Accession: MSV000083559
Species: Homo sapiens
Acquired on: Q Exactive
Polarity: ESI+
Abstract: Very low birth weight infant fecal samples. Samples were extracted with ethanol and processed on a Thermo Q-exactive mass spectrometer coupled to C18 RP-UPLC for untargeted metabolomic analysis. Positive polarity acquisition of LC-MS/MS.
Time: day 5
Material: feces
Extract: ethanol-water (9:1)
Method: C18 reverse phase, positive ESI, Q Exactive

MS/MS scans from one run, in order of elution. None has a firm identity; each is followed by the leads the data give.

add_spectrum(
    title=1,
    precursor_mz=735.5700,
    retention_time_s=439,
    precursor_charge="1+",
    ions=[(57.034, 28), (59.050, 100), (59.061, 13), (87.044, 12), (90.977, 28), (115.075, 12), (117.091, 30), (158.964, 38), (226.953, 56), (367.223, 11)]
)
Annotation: Small ions: 87.044 C4H7O2+, 59.061 C2H7N2+, 59.050 C3H7O+, 57.034 C3H5O+.

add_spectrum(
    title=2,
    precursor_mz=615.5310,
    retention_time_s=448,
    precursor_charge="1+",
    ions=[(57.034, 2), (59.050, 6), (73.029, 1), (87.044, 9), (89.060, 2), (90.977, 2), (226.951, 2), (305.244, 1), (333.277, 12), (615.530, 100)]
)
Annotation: C38H72NaO4+; most likely C38H72O4 as [M+Na]+. No structure assigned. Confidence 0.93.
Peaks:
- 57.034 = C3H5O+
- 59.050 = C3H7O+
- 73.029 = C3H5O2+
- 87.044 = C4H7O2+
- 305.244 = C18H34NaO2+
- 333.277 = C20H38NaO2+
- 615.530 = C38H72NaO4+ (precursor)
Candidates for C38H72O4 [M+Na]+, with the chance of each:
- 14-[(Z)-octadec-9-enoyl]oxyicosanoic acid, CCCCCCCCC=CCCCCCCCC(=O)OC(CCCCCC)CCCCCCCCCCCCC(=O)O (7%)
- 9-[(Z)-octadec-9-enoyl]oxyicosanoic acid, CCCCCCCCC=CCCCCCCCC(=O)OC(CCCCCCCCCCC)CCCCCCCC(=O)O (6%)
- 12-[(Z)-octadec-9-enoyl]oxyicosanoic acid, CCCCCCCCC=CCCCCCCCC(=O)OC(CCCCCCCC)CCCCCCCCCCC(=O)O (5%)
- 7-[(Z)-octadec-9-enoyl]oxyicosanoic acid, CCCCCCCCC=CCCCCCCCC(=O)OC(CCCCCCCCCCCCC)CCCCCC(=O)O (5%)
- 5-[(Z)-octadec-9-enoyl]oxyicosanoic acid, CCCCCCCCC=CCCCCCCCC(=O)OC(CCCCCCCCCCCCCCC)CCCC(=O)O (4%)
- something else (73%)

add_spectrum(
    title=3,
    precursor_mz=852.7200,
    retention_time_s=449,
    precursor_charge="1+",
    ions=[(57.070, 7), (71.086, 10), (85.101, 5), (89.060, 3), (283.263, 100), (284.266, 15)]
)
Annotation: Small ions: 85.101 C6H13+, 71.086 C5H11+, 57.070 C4H9+.

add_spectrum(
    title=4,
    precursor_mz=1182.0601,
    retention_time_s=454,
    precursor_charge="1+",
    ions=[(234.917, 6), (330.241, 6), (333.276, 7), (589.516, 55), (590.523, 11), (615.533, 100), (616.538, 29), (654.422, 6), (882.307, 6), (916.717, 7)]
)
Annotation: Tentative composition C76H141O8+. Another ion of the same compound would help confirm this. Some main peaks are unassigned, so the spectrum may be mixed.

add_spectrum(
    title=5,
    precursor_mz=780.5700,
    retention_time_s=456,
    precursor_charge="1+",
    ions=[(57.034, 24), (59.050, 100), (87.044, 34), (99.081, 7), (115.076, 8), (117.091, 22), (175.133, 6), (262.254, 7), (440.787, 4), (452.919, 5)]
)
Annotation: Small ions: 87.044 C4H7O2+, 59.050 C3H7O+, 57.034 C3H5O+.
